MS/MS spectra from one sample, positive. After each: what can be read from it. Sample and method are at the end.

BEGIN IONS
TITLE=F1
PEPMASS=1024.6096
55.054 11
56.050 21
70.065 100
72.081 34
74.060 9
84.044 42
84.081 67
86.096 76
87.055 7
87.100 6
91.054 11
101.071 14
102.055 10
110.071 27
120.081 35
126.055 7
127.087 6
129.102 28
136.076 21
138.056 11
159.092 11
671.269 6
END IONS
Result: Low-mass fragments fit 159.092 C10H11N2+, 138.056 C7H8NO2+, 136.076 C8H10NO+, 127.087 C6H11N2O+, 120.081 C8H10N+, 102.055 C4H8NO2+, 101.071 C4H9N2O+, 91.054 C7H7+, 87.055 C3H7N2O+, 86.096 C5H12N+, 84.081 C5H10N+, 84.044 C4H6NO+, 74.060 C3H8NO+, 72.081 C4H10N+, 70.065 C4H8N+, 56.050 C3H6N+, 55.054 C4H7+. Commonly read as 136.076 (tyrosine immonium), 120.081 (phenylalanine immonium), 86.096 (leucine or isoleucine immonium), though other structures fit. It comes off at 5.2 min.

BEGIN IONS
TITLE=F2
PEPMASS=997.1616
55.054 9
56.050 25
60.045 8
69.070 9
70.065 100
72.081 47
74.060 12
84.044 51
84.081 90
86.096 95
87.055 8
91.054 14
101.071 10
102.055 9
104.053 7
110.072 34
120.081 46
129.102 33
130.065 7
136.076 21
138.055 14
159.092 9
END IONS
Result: Low-mass fragments fit 159.092 C10H11N2+, 138.055 C7H8NO2+, 130.065 C9H8N+, 120.081 C8H10N+, 102.055 C4H8NO2+, 101.071 C4H9N2O+, 91.054 C7H7+, 87.055 C3H7N2O+, 86.096 C5H12N+, 84.081 C5H10N+, 84.044 C4H6NO+, 74.060 C3H8NO+, 72.081 C4H10N+, 70.065 C4H8N+, 69.070 C5H9+, 60.045 C2H6NO+, 56.050 C3H6N+, 55.054 C4H7+. Commonly read as 120.081 (phenylalanine immonium), 86.096 (leucine or isoleucine immonium), 84.081 (lysine or pipecolate immonium), though other structures fit. It comes off at 5.2 min.

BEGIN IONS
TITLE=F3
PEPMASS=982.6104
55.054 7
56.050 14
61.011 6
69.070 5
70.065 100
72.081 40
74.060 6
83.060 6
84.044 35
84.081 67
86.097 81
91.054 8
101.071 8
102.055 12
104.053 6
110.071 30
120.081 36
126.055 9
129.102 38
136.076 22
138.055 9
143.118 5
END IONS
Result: Low-mass fragments fit 138.055 C7H8NO2+, 120.081 C8H10N+, 102.055 C4H8NO2+, 101.071 C4H9N2O+, 91.054 C7H7+, 86.097 C5H12N+, 84.081 C5H10N+, 84.044 C4H6NO+, 83.060 C4H7N2+, 74.060 C3H8NO+, 72.081 C4H10N+, 70.065 C4H8N+, 69.070 C5H9+, 56.050 C3H6N+, 55.054 C4H7+. Commonly read as 120.081 (phenylalanine immonium), 86.097 (leucine or isoleucine immonium), 84.081 (lysine or pipecolate immonium), though other structures fit. It comes off at 5.2 min.

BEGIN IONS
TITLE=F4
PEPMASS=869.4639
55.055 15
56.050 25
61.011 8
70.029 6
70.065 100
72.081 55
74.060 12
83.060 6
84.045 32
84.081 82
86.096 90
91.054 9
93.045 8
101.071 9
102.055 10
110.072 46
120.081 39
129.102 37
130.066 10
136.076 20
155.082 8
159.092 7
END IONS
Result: Low-mass fragments fit 136.076 C8H10NO+, 130.066 C9H8N+, 120.081 C8H10N+, 102.055 C4H8NO2+, 101.071 C4H9N2O+, 93.045 C5H5N2+, 91.054 C7H7+, 86.096 C5H12N+, 84.081 C5H10N+, 84.045 C4H6NO+, 83.060 C4H7N2+, 74.060 C3H8NO+, 72.081 C4H10N+, 70.065 C4H8N+, 70.029 C3H4NO+, 56.050 C3H6N+, 55.055 C4H7+. Commonly read as 136.076 (tyrosine immonium), 120.081 (phenylalanine immonium), 86.096 (leucine or isoleucine immonium), though other structures fit. It comes off at 5.2 min.

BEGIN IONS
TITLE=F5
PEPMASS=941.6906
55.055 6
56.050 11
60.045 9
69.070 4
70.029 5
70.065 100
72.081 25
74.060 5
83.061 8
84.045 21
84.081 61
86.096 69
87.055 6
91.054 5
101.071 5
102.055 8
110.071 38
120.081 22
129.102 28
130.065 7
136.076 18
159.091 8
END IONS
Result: Low-mass fragments fit 159.091 C10H11N2+, 130.065 C9H8N+, 120.081 C8H10N+, 102.055 C4H8NO2+, 91.054 C7H7+, 87.055 C3H7N2O+, 86.096 C5H12N+, 84.081 C5H10N+, 84.045 C4H6NO+, 83.061 C4H7N2+, 72.081 C4H10N+, 70.065 C4H8N+, 60.045 C2H6NO+, 56.050 C3H6N+, 55.055 C4H7+. Commonly read as 120.081 (phenylalanine immonium), 86.096 (leucine or isoleucine immonium), 84.081 (lysine or pipecolate immonium), though other structures fit. It comes off at 5.2 min.

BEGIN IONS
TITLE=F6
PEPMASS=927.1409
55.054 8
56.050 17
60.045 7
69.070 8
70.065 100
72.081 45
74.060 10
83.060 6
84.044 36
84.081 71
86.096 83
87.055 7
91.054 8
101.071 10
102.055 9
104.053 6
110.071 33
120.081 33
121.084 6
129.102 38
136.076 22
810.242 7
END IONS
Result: Low-mass fragments fit 129.102 C6H13N2O+, 120.081 C8H10N+, 102.055 C4H8NO2+, 101.071 C4H9N2O+, 91.054 C7H7+, 87.055 C3H7N2O+, 86.096 C5H12N+, 84.081 C5H10N+, 84.044 C4H6NO+, 83.060 C4H7N2+, 74.060 C3H8NO+, 72.081 C4H10N+, 70.065 C4H8N+, 69.070 C5H9+, 60.045 C2H6NO+, 56.050 C3H6N+, 55.054 C4H7+. Commonly read as 120.081 (phenylalanine immonium), 86.096 (leucine or isoleucine immonium), 84.081 (lysine or pipecolate immonium), though other structures fit. It comes off at 5.2 min.

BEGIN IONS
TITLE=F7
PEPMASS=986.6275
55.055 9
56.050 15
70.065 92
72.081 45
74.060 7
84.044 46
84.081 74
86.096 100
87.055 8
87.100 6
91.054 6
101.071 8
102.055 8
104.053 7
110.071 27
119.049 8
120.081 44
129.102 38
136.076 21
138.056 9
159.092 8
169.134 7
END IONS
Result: Low-mass fragments fit 169.134 C9H17N2O+, 159.092 C10H11N2+, 138.056 C7H8NO2+, 136.076 C8H10NO+, 129.102 C6H13N2O+, 120.081 C8H10N+, 102.055 C4H8NO2+, 101.071 C4H9N2O+, 91.054 C7H7+, 87.055 C3H7N2O+, 86.096 C5H12N+, 84.081 C5H10N+, 84.044 C4H6NO+, 74.060 C3H8NO+, 72.081 C4H10N+, 70.065 C4H8N+, 56.050 C3H6N+, 55.055 C4H7+. Commonly read as 136.076 (tyrosine immonium), 120.081 (phenylalanine immonium), 86.096 (leucine or isoleucine immonium), though other structures fit. It comes off at 5.2 min.

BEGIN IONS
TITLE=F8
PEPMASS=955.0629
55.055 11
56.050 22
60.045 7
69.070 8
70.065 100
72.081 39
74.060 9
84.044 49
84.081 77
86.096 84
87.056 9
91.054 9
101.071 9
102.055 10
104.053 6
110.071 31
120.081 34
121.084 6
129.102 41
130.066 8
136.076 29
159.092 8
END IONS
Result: Low-mass fragments fit 159.092 C10H11N2+, 136.076 C8H10NO+, 130.066 C9H8N+, 120.081 C8H10N+, 102.055 C4H8NO2+, 101.071 C4H9N2O+, 91.054 C7H7+, 87.056 C3H7N2O+, 86.096 C5H12N+, 84.081 C5H10N+, 84.044 C4H6NO+, 74.060 C3H8NO+, 72.081 C4H10N+, 70.065 C4H8N+, 69.070 C5H9+, 60.045 C2H6NO+, 56.050 C3H6N+, 55.055 C4H7+. Commonly read as 136.076 (tyrosine immonium), 120.081 (phenylalanine immonium), 86.096 (leucine or isoleucine immonium), though other structures fit. It comes off at 5.2 min.

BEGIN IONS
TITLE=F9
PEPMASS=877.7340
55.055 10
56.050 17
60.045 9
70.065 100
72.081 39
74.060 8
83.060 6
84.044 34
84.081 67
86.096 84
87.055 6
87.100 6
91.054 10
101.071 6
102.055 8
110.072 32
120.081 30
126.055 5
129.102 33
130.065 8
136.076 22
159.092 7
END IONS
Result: Low-mass fragments fit 159.092 C10H11N2+, 136.076 C8H10NO+, 130.065 C9H8N+, 120.081 C8H10N+, 102.055 C4H8NO2+, 101.071 C4H9N2O+, 91.054 C7H7+, 87.055 C3H7N2O+, 86.096 C5H12N+, 84.081 C5H10N+, 84.044 C4H6NO+, 83.060 C4H7N2+, 74.060 C3H8NO+, 72.081 C4H10N+, 70.065 C4H8N+, 60.045 C2H6NO+, 56.050 C3H6N+, 55.055 C4H7+. Commonly read as 136.076 (tyrosine immonium), 120.081 (phenylalanine immonium), 86.096 (leucine or isoleucine immonium), though other structures fit. It comes off at 5.2 min.

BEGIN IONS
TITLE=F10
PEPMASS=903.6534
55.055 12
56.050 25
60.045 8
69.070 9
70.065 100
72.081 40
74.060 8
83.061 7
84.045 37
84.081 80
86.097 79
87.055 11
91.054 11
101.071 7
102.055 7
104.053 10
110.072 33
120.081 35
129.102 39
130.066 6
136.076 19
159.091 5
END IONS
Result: Low-mass fragments fit 159.091 C10H11N2+, 136.076 C8H10NO+, 130.066 C9H8N+, 129.102 C6H13N2O+, 120.081 C8H10N+, 102.055 C4H8NO2+, 101.071 C4H9N2O+, 91.054 C7H7+, 87.055 C3H7N2O+, 86.097 C5H12N+, 84.081 C5H10N+, 84.045 C4H6NO+, 83.061 C4H7N2+, 74.060 C3H8NO+, 72.081 C4H10N+, 70.065 C4H8N+, 69.070 C5H9+, 60.045 C2H6NO+, 56.050 C3H6N+, 55.055 C4H7+. Commonly read as 136.076 (tyrosine immonium), 120.081 (phenylalanine immonium), 86.097 (leucine or isoleucine immonium), though other structures fit. It comes off at 5.2 min.

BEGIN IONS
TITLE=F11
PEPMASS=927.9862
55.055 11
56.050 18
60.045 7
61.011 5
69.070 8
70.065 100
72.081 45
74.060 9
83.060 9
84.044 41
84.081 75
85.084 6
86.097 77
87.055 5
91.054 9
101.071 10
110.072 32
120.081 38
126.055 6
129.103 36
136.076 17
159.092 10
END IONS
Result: Low-mass fragments fit 159.092 C10H11N2+, 136.076 C8H10NO+, 129.103 C6H13N2O+, 126.055 C6H8NO2+, 120.081 C8H10N+, 101.071 C4H9N2O+, 91.054 C7H7+, 87.055 C3H7N2O+, 86.097 C5H12N+, 84.081 C5H10N+, 84.044 C4H6NO+, 83.060 C4H7N2+, 74.060 C3H8NO+, 72.081 C4H10N+, 70.065 C4H8N+, 69.070 C5H9+, 60.045 C2H6NO+, 56.050 C3H6N+, 55.055 C4H7+. Commonly read as 136.076 (tyrosine immonium), 120.081 (phenylalanine immonium), 86.097 (leucine or isoleucine immonium), though other structures fit. It comes off at 5.2 min.

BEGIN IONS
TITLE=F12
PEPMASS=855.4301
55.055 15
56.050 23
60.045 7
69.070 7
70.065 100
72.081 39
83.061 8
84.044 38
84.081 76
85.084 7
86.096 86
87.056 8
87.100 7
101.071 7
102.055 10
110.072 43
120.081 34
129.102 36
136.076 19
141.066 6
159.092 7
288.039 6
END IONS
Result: Low-mass fragments fit 129.102 C6H13N2O+, 120.081 C8H10N+, 102.055 C4H8NO2+, 101.071 C4H9N2O+, 87.056 C3H7N2O+, 86.096 C5H12N+, 84.081 C5H10N+, 84.044 C4H6NO+, 83.061 C4H7N2+, 72.081 C4H10N+, 70.065 C4H8N+, 69.070 C5H9+, 60.045 C2H6NO+, 56.050 C3H6N+, 55.055 C4H7+. Commonly read as 120.081 (phenylalanine immonium), 86.096 (leucine or isoleucine immonium), 84.081 (lysine or pipecolate immonium), though other structures fit. It comes off at 5.2 min.

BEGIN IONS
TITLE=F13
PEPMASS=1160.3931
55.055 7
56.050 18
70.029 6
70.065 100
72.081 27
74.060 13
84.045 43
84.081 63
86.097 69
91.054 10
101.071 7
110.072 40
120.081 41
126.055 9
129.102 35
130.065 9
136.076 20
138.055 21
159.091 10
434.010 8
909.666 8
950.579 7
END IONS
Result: Ion formula probably C50H66Cl4N15O9+. It comes off at 5.2 min.
Peaks: 55.055: C4H7+ | 56.050: C3H6N+ | 70.029: C3H4NO+ | 70.065: C4H8N+ | 72.081: C4H10N+ | 74.060: C3H8NO+ | 84.045: C4H6NO+ | 84.081: C5H10N+ | 86.097: C5H12N+ | 91.054: C7H7+ | 101.071: C4H9N2O+ | 110.072: C5H8N3+ | 120.081: C8H10N+ | 129.102: C6H13N2O+ | 130.065: C9H8N+ | 136.076: C8H10NO+ | 138.055: C7H8NO2+ | 159.091: C10H11N2+

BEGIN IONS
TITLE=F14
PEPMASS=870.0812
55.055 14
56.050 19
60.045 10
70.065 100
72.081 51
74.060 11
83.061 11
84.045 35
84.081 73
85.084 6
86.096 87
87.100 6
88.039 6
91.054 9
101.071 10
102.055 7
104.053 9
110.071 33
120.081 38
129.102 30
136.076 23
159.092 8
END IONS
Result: Low-mass fragments fit 159.092 C10H11N2+, 120.081 C8H10N+, 102.055 C4H8NO2+, 101.071 C4H9N2O+, 91.054 C7H7+, 88.039 C3H6NO2+, 86.096 C5H12N+, 84.081 C5H10N+, 84.045 C4H6NO+, 83.061 C4H7N2+, 74.060 C3H8NO+, 72.081 C4H10N+, 70.065 C4H8N+, 60.045 C2H6NO+, 56.050 C3H6N+, 55.055 C4H7+. Commonly read as 120.081 (phenylalanine immonium), 86.096 (leucine or isoleucine immonium), 84.081 (lysine or pipecolate immonium), though other structures fit. It comes off at 5.2 min.

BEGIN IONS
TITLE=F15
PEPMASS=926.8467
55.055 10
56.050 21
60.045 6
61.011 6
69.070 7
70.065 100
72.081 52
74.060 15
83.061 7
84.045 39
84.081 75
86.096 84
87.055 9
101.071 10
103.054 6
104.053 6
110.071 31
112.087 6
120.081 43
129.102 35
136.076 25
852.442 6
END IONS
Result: Low-mass fragments fit 136.076 C8H10NO+, 120.081 C8H10N+, 110.071 C5H8N3+, 103.054 C8H7+, 101.071 C4H9N2O+, 87.055 C3H7N2O+, 86.096 C5H12N+, 84.081 C5H10N+, 84.045 C4H6NO+, 83.061 C4H7N2+, 74.060 C3H8NO+, 72.081 C4H10N+, 70.065 C4H8N+, 69.070 C5H9+, 60.045 C2H6NO+, 56.050 C3H6N+, 55.055 C4H7+. Commonly read as 136.076 (tyrosine immonium), 120.081 (phenylalanine immonium), 110.071 (histidine immonium), though other structures fit. It comes off at 5.2 min.

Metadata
Mass spectrometer: Q Exactive
Run type: blank
Study: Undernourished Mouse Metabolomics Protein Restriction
